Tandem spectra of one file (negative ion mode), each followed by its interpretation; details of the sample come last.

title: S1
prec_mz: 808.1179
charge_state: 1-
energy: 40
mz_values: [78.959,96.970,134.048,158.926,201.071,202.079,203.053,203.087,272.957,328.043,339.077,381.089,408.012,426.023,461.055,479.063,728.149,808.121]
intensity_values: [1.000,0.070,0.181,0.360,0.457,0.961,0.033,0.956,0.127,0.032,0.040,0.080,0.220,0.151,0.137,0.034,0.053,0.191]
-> [M-H]- of C23H38N7O17P3S; best candidate, uncertain: Acetyl-CoA, CC(=O)SCCNC(=O)CCNC(=O)C(O)C(C)(C)COP(=O)(O)OP(=O)(O)OCC1OC(n2cnc3c(N)ncnc32)C(O)C1OP(=O)(O)O. Estimated probability 0.57. tR 5.1 min.
Possible structures for C23H38N7O17P3S [M-H]- (probability): Acetyl-CoA, CC(=O)SCCNC(=O)CCNC(=O)C(O)C(C)(C)COP(=O)(O)OP(=O)(O)OCC1OC(n2cnc3c(N)ncnc32)C(O)C1OP(=O)(O)O: 57% | CC(=O)SCCNC(=O)CCNC(=O)C(O)C(C)(C)COP(=O)(O)OP(=O)(O)OCC1OC(n2cnc3c(N)ncnc32)C(OP(=O)(O)O)C1O: 6% | none of these: 37%
Peaks: 78.959 O3P- | 96.970 H2O4P- | 134.048 C5H4N5- | 808.121 precursor

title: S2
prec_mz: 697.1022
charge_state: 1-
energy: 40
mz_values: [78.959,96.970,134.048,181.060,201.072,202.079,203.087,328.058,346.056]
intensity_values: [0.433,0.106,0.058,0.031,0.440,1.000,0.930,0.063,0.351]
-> Formula: undetermined. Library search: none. tR 5.1 min.

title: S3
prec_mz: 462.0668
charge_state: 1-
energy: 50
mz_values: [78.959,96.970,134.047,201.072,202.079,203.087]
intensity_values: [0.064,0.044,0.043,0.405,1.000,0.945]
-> Probably not a sample metabolite as such: copper adduct ion, CuC14H25NO12-. Estimated probability 0.53. tR 4.7 min.

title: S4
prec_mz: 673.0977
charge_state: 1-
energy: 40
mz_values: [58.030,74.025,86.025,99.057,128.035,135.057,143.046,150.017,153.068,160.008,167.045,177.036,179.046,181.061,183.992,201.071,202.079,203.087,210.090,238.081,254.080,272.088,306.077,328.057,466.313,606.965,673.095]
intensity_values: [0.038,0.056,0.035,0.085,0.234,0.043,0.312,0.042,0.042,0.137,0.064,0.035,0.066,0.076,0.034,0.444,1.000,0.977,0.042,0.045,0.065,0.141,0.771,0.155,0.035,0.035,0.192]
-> Formula: undetermined. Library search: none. tR 5.0 min.

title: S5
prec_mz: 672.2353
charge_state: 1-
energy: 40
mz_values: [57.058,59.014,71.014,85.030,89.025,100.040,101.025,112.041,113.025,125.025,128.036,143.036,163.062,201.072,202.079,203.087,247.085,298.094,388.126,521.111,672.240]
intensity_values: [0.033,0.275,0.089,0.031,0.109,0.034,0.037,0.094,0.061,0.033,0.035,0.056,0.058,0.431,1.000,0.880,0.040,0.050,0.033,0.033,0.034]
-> Formula: undetermined. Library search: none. tR 4.9 min.

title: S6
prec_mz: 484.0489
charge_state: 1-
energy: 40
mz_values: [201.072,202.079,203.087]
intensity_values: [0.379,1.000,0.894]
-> Probably not a sample metabolite as such: copper adduct ion, CuC14H24NO12Na-. Estimated probability 0.57. tR 4.7 min.

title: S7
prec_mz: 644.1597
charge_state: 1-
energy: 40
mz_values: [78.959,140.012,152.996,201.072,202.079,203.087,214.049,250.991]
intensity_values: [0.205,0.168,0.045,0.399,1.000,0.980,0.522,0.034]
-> Ranked ion formulas (unconfirmed): C23H35NO18P- 0.48. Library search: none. tR 4.9 min.

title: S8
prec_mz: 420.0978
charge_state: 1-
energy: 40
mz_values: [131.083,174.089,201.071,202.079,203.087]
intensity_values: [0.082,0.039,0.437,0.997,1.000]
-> Formula: undetermined. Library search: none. tR 4.7 min.

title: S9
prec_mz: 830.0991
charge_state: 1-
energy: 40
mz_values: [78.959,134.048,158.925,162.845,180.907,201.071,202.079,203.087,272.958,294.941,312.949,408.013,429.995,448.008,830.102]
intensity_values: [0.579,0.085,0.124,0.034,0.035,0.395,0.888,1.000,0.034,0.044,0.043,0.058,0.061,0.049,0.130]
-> [M+Na-2H]- of C23H38N7O17P3S; best candidate, uncertain: Acetyl-CoA, CC(=O)SCCNC(=O)CCNC(=O)C(O)C(C)(C)COP(=O)(O)OP(=O)(O)OCC1OC(n2cnc3c(N)ncnc32)C(O)C1OP(=O)(O)O. This ion alone may not settle the call. Estimated probability 0.53. tR 5.1 min.
Peaks: 78.959 O3P- | 134.048 C5H4N5- | 830.102 precursor

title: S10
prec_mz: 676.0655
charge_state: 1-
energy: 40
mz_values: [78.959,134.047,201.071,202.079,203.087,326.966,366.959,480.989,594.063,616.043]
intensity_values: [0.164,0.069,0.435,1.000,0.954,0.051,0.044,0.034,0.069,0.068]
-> Formula: undetermined. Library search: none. tR 4.8 min.

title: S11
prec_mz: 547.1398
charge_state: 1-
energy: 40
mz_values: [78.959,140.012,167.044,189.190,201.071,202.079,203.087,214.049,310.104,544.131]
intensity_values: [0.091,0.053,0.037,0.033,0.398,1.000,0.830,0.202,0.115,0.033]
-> Ranked ion formulas (unconfirmed): C25H29N2O8P2- 0.09. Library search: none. tR 4.9 min.

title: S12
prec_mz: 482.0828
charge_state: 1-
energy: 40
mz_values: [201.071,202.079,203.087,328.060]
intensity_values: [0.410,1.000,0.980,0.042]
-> Ranked ion formulas (unconfirmed): C29H15F3NOS- 0.21. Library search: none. tR 4.8 min.

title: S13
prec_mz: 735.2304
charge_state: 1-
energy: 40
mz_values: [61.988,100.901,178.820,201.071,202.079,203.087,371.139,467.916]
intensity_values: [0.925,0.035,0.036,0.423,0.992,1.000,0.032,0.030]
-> Ranked ion formulas (unconfirmed): C26H43N2O22- 0.52. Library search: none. tR 4.9 min.

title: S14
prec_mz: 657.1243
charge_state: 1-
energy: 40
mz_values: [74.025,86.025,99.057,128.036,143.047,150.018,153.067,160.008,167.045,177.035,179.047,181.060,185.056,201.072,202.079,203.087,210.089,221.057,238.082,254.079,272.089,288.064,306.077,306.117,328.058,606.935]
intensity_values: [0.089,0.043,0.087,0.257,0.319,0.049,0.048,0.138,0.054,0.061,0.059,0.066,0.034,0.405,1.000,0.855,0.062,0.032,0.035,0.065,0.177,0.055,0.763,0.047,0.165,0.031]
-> Formula: undetermined. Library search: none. tR 5.0 min.

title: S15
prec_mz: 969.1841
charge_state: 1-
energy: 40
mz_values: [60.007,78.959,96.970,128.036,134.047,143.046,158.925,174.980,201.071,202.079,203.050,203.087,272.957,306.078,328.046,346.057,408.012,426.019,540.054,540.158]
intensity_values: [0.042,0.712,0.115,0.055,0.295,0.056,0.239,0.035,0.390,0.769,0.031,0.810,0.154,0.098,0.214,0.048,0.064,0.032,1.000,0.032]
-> Formula: undetermined. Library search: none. tR 5.1 min.

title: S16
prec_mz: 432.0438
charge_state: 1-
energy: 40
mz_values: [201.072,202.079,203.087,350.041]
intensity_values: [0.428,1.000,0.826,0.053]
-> Probably not a sample metabolite as such: copper adduct ion, CuC12H21N2O11-. Estimated probability 0.57. tR 5.0 min.

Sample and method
Mass spectrometer: Thermo Orbitrap Exploris 120
Run type: pooled QC
This injection: chromatography: HILIC; Premier ZHILIC column (2.1 × 100 mm, 1.7 μm); material: Colon
Study: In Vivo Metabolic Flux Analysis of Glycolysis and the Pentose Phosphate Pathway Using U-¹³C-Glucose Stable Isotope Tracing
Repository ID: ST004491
